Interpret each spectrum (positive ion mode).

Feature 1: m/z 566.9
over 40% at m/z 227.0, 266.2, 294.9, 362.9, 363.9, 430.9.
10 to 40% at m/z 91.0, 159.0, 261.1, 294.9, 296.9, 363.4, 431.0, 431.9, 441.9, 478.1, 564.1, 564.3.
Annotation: Likely inorganic or metal-containing ion. Estimated probability 0.65. Retention 507 s.

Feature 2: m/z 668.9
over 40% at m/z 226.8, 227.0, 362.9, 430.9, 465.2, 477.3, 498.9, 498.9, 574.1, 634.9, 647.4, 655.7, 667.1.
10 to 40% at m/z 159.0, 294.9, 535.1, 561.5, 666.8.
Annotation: Likely inorganic or metal-containing ion. Estimated probability 0.65. Retention 543 s.

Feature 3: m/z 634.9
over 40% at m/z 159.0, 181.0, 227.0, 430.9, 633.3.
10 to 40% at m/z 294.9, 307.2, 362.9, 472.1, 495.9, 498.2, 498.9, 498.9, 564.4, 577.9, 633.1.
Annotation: Likely inorganic or metal-containing ion. Estimated probability 0.65. Retention 406 s.

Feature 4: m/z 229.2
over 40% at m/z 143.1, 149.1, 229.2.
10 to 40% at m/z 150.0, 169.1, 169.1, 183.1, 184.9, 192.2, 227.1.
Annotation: Best ion formula, uncertain: C14H29O2+. Retention 216 s.

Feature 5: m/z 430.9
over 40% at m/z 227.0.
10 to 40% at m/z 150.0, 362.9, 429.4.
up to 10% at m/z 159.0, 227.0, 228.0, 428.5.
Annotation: Likely inorganic or metal-containing ion. Estimated probability 0.65. Retention 505 s.

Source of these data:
Organism: Homo sapiens
Instrument: maXis
Preparation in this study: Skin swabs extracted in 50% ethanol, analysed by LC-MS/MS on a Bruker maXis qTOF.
This injection: time: day 2; material: facial skin swab
Dataset: 3D molecular analysis of skin surface Time Course -man-Face. MS/MS Data
